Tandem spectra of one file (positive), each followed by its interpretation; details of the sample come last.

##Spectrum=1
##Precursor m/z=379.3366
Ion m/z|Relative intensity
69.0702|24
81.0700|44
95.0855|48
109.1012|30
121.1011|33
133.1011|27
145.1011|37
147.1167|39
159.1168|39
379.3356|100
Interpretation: Best ion formula, uncertain: C28H43+. Likely class: Steroids and steroid derivatives. Confidence 0.81. Eluted at 298 s.
Peaks:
  379.3356 C28H43+ (precursor)
  159.1168 C12H15+
  147.1167 C11H15+
  145.1011 C11H13+
  109.1012 C8H13+
  95.0855 C7H11+
  81.0700 C6H9+
  69.0702 C5H9+

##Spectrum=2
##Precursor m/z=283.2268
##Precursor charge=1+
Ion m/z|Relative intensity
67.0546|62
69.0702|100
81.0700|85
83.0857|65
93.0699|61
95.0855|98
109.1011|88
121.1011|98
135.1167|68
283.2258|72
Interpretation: C17H31O3+; most likely C17H32O4 as [M+H-H2O]+. No structure assigned. Likely class: Glycerolipids. Confidence 0.80. Eluted at 299 s.
Peaks:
  283.2258 C17H31O3+ (precursor)
  109.1011 C8H13+
  95.0855 C7H11+
  93.0699 C7H9+
  83.0857 C6H11+
  81.0700 C6H9+
  69.0702 C5H9+
  67.0546 C5H7+

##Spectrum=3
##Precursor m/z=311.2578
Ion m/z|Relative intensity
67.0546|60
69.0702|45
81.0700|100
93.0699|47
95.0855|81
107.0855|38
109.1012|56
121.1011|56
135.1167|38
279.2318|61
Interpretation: A weak lead: FA 18:2;O methyl ester, C19H34O3, [M+H]+. Confidence 0.64. Eluted at 300 s.
Peaks:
  279.2318 C18H31O2+ (CH4O lost)
  109.1012 C8H13+
  107.0855 C8H11+
  95.0855 C7H11+
  93.0699 C7H9+
  81.0700 C6H9+
  69.0702 C5H9+
  67.0546 C5H7+

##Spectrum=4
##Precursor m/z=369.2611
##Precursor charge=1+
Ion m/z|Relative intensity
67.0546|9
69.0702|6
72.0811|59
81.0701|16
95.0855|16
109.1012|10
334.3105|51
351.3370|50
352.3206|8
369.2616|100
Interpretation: Ion formula C19H38NaO5+; adduct and structure open. This ion alone may not settle the call. Eluted at 300 s.

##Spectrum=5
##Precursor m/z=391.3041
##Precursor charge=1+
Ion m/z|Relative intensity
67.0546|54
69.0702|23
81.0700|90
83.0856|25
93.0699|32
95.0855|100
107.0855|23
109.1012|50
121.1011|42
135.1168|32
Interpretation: Best ion formula, uncertain: C24H40NO3+. The selected precursor is its M+1 isotope peak. Confidence 0.58. Eluted at 301 s.

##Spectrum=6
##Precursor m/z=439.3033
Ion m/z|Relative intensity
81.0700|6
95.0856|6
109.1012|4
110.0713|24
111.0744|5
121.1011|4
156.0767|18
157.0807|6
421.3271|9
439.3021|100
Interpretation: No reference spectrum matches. No formula scored well. Small ions: 156.0767 C6H10N3O2+, 110.0713 C5H8N3+, 109.1012 C8H13+, 95.0856 C7H11+, 81.0700 C6H9+. Eluted at 304 s.

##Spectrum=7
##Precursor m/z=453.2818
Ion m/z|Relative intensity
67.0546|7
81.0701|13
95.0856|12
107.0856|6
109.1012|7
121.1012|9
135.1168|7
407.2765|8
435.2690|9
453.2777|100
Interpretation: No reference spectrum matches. Candidate ion formulas, none certain: C23H42NaO7+ (score 0.48, explains 90%). Precursor loses CH2O2 to 407.2765. Small ions: 109.1012 C8H13+, 107.0856 C8H11+, 95.0856 C7H11+, 81.0701 C6H9+, 67.0546 C5H7+. Eluted at 305 s.

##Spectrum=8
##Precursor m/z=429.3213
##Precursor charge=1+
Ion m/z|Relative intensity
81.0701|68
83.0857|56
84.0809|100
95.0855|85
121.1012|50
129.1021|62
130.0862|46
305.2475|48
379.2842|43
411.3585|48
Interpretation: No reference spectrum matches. No formula scored well. Small ions: 130.0862 C6H12NO2+, 129.1021 C6H13N2O+, 95.0855 C7H11+, 84.0809 C5H10N+, 83.0857 C6H11+, 81.0701 C6H9+. Eluted at 307 s.

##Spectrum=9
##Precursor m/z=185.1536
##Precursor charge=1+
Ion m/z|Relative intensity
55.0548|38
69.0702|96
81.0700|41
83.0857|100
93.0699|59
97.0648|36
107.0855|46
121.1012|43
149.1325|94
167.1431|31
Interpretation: Likely delta-Undecalactone, CCCCCCC1CCCC(=O)O1 or a close isomer (C11H20O2, [M+H]+). Confidence 0.80. Eluted at 307 s.
Peaks:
  167.1431 C11H19O+ (H2O lost)
  149.1325 C11H17+ (2 H2O lost)
  107.0855 C8H11+ (C3H10O2 lost)
  97.0648 C6H9O+ (C5H12O lost)
  93.0699 C7H9+ (C4H12O2 lost)
  83.0857 C6H11+
  81.0700 C6H9+
  69.0702 C5H9+
  55.0548 C4H7+
Ranked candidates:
  0.16 delta-Undecalactone, CCCCCCC1CCCC(=O)O1 as [M+H]+
  0.06 11-hydroxyundecanoic acid, O=C(O)CCCCCCCCCCO as [M+H-H2O]+
  0.04 CCCCCCC1(C)CCC(=O)O1 as [M+H]+
  0.74 something else

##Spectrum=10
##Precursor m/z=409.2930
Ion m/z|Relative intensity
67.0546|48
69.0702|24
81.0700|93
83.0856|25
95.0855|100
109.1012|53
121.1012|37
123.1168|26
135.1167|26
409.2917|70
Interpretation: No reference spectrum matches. No formula scored well. Small ions: 109.1012 C8H13+, 95.0855 C7H11+, 83.0856 C6H11+, 81.0700 C6H9+, 69.0702 C5H9+, 67.0546 C5H7+. Eluted at 311 s.

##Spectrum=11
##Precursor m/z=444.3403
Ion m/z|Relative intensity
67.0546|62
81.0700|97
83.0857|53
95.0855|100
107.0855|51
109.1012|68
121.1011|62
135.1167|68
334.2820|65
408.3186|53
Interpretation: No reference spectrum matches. Candidate ion formulas, none certain: C27H46N3S+ (score 0.13, explains 68%). Precursor loses 2 H2O to 408.3186. Small ions: 109.1012 C8H13+, 107.0855 C8H11+, 95.0855 C7H11+, 83.0857 C6H11+, 81.0700 C6H9+, 67.0546 C5H7+. Eluted at 313 s.

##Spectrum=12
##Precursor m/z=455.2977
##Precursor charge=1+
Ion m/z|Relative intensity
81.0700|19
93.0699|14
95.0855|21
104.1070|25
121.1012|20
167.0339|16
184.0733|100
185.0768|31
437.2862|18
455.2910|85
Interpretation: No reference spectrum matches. No formula scored well. Precursor loses H2O to 437.2862. Small ions: 104.1070 C5H14NO+, 95.0855 C7H11+, 93.0699 C7H9+, 81.0700 C6H9+. Eluted at 314 s.

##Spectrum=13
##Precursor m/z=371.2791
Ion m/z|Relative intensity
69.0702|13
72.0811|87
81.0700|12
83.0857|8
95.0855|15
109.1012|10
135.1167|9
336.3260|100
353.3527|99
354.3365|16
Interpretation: Best ion formula, uncertain: C21H39O5+. This ion alone may not settle the call. Much of the strong signal is not assigned to this ion. Eluted at 314 s.

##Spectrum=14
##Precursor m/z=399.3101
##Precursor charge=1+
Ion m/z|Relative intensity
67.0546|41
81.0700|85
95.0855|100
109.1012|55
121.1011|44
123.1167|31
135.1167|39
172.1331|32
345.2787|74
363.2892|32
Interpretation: Best ion formula, uncertain: C23H43O5+. The call may need more than this one scan. Confidence 0.57. Eluted at 315 s.
Peaks:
  363.2892 C23H39O3+ (2 H2O lost)
  345.2787 C23H37O2+ (3 H2O lost)
  109.1012 C8H13+
  95.0855 C7H11+
  81.0700 C6H9+
  67.0546 C5H7+

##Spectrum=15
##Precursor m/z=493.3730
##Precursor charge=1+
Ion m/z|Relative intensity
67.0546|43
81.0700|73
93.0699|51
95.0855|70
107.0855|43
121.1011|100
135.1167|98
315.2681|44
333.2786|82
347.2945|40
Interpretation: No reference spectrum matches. No formula scored well. Small ions: 107.0855 C8H11+, 95.0855 C7H11+, 93.0699 C7H9+, 81.0700 C6H9+, 67.0546 C5H7+. Eluted at 316 s.

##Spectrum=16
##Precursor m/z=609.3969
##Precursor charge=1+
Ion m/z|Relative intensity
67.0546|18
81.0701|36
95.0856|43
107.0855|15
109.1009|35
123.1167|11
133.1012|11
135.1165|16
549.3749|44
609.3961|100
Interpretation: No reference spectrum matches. Candidate ion formulas, none certain: C38H57O4S+ (score 0.70, explains 90%); C32H58NaO9+ (score 0.14, explains 90%). If right, neutral C38H56O4S, [M+H]+. Under C38H57O4S+: assigned ions: 549.3749 C36H53O2S+, 109.1009 C8H13+, 107.0855 C8H11+, 95.0856 C7H11+, 81.0701 C6H9+, 67.0546 C5H7+. Precursor loses C2H4O2 to 549.3749. Eluted at 317 s.

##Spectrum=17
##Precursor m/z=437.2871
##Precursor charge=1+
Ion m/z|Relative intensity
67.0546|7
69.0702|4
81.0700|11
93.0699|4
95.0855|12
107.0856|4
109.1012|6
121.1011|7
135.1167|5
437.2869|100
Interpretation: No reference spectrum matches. Candidate ion formulas, none certain: C23H42NaO6+ (score 0.26, explains 96%); C20H41N2O8+ (score 0.08, explains 96%). Small ions: 109.1012 C8H13+, 107.0856 C8H11+, 95.0855 C7H11+, 93.0699 C7H9+, 81.0700 C6H9+, 69.0702 C5H9+, 67.0546 C5H7+. Eluted at 320 s.

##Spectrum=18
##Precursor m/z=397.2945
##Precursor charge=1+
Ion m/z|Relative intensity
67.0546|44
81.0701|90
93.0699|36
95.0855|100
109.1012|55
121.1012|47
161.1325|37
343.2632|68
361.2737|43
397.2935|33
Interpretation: Best ion formula, uncertain: C23H41O5+. Eluted at 321 s.
Peaks:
  397.2935 C23H41O5+ (precursor)
  361.2737 C23H37O3+ (2 H2O lost)
  343.2632 C23H35O2+ (3 H2O lost)
  161.1325 C12H17+
  109.1012 C8H13+
  95.0855 C7H11+
  93.0699 C7H9+
  81.0701 C6H9+
  67.0546 C5H7+

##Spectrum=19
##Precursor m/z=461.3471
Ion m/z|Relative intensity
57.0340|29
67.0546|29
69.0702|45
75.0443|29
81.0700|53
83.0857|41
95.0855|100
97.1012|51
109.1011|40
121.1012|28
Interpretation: C25H49O7+; most likely C25H48O7 as [M+H]+. No structure assigned. Confidence 0.84. Eluted at 324 s.
Peaks:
  109.1011 C8H13+
  97.1012 C7H13+
  95.0855 C7H11+
  83.0857 C6H11+
  81.0700 C6H9+
  75.0443 C3H7O2+
  69.0702 C5H9+
  67.0546 C5H7+
  57.0340 C3H5O+

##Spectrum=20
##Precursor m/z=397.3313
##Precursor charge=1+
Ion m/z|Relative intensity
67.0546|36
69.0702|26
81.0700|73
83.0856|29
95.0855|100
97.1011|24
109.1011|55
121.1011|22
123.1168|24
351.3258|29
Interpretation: Best ion formula, uncertain: C24H45O4+. The call may need more than this one scan. Confidence 0.65. Eluted at 324 s.
Peaks:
  351.3258 C23H43O2+ (CH2O2 lost)
  109.1011 C8H13+
  97.1011 C7H13+
  95.0855 C7H11+
  83.0856 C6H11+
  81.0700 C6H9+
  69.0702 C5H9+
  67.0546 C5H7+

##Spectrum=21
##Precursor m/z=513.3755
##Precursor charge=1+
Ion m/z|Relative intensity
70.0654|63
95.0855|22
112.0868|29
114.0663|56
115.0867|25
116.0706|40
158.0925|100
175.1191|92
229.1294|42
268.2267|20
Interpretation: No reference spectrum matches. Candidate ion formulas, none certain: C25H49N6O5+ (score 0.08, explains 100%). Small ions: 158.0925 C6H12N3O2+, 116.0706 C5H10NO2+, 115.0867 C5H11N2O+, 114.0663 C4H8N3O+, 112.0868 C5H10N3+, 95.0855 C7H11+, 70.0654 C4H8N+. Eluted at 326 s.

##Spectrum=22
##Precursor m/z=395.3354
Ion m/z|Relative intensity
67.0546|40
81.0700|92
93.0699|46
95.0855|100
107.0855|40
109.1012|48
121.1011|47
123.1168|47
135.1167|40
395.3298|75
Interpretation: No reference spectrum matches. No formula scored well. Small ions: 109.1012 C8H13+, 107.0855 C8H11+, 95.0855 C7H11+, 93.0699 C7H9+, 81.0700 C6H9+, 67.0546 C5H7+. Eluted at 328 s.

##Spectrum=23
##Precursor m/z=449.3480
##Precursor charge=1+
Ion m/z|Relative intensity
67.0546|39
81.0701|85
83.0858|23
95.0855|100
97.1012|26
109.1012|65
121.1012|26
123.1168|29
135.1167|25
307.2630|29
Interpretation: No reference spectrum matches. Candidate ion formulas, none certain: C24H49O7+ (score 0.36, explains 78%); C25H45N4O3+ (score 0.15, explains 88%). Small ions: 109.1012 C8H13+, 97.1012 C7H13+, 95.0855 C7H11+, 83.0858 C6H11+, 81.0701 C6H9+, 67.0546 C5H7+. Eluted at 328 s.

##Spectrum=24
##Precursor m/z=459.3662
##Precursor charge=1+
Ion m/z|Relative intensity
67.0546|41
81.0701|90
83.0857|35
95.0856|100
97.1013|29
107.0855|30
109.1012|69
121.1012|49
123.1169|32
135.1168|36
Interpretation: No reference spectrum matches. Candidate ion formulas, none certain: C30H51OS+ (score 0.53, explains 91%). Under C30H51OS+: fragment formulas: 109.1012 C8H13+, 107.0855 C8H11+, 97.1013 C7H13+, 95.0856 C7H11+, 83.0857 C6H11+, 81.0701 C6H9+, 67.0546 C5H7+. Eluted at 330 s.

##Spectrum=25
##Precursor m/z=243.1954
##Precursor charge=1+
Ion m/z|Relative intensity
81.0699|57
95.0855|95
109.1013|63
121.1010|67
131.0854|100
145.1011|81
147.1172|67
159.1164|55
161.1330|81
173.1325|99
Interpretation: Best ion formula, uncertain: C14H27O3+. Confidence 0.86. Eluted at 332 s.
Peaks:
  173.1325 C13H17+ (CH10O3 lost)
  161.1330 C12H17+ (C2H10O3 lost)
  159.1164 C12H15+ (C2H12O3 lost)
  147.1172 C11H15+ (C3H12O3 lost)
  145.1011 C11H13+ (C3H14O3 lost)
  131.0854 C10H11+
  109.1013 C8H13+
  95.0855 C7H11+
  81.0699 C6H9+

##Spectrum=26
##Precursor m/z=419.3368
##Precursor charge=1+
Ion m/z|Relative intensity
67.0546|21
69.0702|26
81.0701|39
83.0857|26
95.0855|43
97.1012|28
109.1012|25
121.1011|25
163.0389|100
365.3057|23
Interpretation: Ion formula C23H47O6+; adduct and structure open. This ion alone may not settle the call. Confidence 0.98. Eluted at 334 s.
Peaks:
  365.3057 C23H41O3+ (3 H2O lost)
  109.1012 C8H13+
  97.1012 C7H13+
  95.0855 C7H11+
  83.0857 C6H11+
  81.0701 C6H9+
  69.0702 C5H9+
  67.0546 C5H7+

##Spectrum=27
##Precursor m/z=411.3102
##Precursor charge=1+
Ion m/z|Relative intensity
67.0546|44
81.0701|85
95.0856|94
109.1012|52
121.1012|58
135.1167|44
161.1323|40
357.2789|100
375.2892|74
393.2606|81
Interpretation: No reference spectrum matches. No formula scored well. Precursor loses 2 H2O to 375.2892, 3 H2O to 357.2789. Small ions: 161.1323 C12H17+, 109.1012 C8H13+, 95.0856 C7H11+, 81.0701 C6H9+, 67.0546 C5H7+. Eluted at 336 s.

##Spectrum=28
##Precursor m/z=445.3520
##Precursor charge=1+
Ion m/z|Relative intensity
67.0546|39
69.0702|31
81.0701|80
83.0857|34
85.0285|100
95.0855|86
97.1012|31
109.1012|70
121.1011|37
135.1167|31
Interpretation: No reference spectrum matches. No formula scored well. Small ions: 109.1012 C8H13+, 97.1012 C7H13+, 95.0855 C7H11+, 85.0285 C4H5O2+, 83.0857 C6H11+, 81.0701 C6H9+, 69.0702 C5H9+, 67.0546 C5H7+. Eluted at 337 s.

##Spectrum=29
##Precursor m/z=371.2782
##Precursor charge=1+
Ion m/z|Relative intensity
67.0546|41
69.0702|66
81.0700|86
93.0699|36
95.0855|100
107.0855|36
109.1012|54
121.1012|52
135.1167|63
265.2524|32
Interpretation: Best ion formula, uncertain: C21H39O5+. Confidence 0.83. Eluted at 338 s.
Peaks:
  265.2524 C18H33O+
  109.1012 C8H13+
  107.0855 C8H11+
  95.0855 C7H11+
  93.0699 C7H9+
  81.0700 C6H9+
  69.0702 C5H9+
  67.0546 C5H7+

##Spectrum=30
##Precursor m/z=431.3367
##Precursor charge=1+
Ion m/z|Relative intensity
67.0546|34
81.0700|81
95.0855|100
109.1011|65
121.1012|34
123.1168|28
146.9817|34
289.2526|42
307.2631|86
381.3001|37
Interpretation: Best ion formula, uncertain: C24H47O6+. Confidence 0.70. Eluted at 338 s.
Peaks:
  381.3001 C23H41O4+ (CH6O2 lost)
  109.1011 C8H13+
  95.0855 C7H11+
  81.0700 C6H9+
  67.0546 C5H7+

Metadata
Source given for the study: environmental samples
Mass spectrometer: Q Exactive
Sample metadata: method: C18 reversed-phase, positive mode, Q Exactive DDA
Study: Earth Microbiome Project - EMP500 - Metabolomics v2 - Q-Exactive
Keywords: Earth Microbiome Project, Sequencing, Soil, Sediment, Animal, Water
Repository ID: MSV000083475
